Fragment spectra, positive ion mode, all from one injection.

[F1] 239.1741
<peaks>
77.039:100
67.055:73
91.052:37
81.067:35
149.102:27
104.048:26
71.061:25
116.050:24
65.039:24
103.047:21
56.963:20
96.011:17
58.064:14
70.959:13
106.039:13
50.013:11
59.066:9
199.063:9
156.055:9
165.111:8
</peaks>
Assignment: Small ions: 77.039 C6H5+, 71.061 C3H7N2+, 67.055 C5H7+, 65.039 C5H5+, 58.064 C3H8N+. Formula: undetermined. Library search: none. Eluted at 83 s.

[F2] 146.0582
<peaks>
89.037:100 "C7H5+"
51.023:62 "C4H3+"
65.037:52
63.023:48 "C5H3+"
66.039:23
62.014:17
59.997:16
91.050:10
92.900:5
90.044:5
52.025:5
64.032:5
75.026:5
68.044:4
</peaks>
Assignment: Composition C9H8NO+; not identified further. A better scan would help confirm this. Eluted at 90 s.

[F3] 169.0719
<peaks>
63.022:100 "C5H3+"
89.037:61
114.038:42
115.051:41
65.037:31
95.919:28
77.037:25
51.022:23 "C4H3+"
62.015:17
86.012:16
90.041:14
128.062:13
113.035:13
78.041:11
139.043:10
73.009:7
95.903:7
52.019:7 "C3H2N+"
157.090:6
66.040:6
116.047:6 "C6H7NNa+"
141.061:6
</peaks>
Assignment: C9H10N2Na+; most likely C9H10N2 as [M+Na]+. No structure assigned. Another ion of the same compound would help confirm this. Eluted at 69 s.

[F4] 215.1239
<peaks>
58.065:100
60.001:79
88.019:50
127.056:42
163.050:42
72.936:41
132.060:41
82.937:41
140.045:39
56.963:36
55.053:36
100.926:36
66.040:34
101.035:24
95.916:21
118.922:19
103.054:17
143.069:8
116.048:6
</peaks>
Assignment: Formula: undetermined. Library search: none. Eluted at 66 s.

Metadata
Source: Antarctic bacteria
Acquired on: Agilent QTOF
Study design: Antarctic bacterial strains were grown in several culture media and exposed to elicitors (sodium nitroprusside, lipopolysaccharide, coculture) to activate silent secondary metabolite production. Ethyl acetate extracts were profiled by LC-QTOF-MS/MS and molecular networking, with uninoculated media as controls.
Medium: ES
Project: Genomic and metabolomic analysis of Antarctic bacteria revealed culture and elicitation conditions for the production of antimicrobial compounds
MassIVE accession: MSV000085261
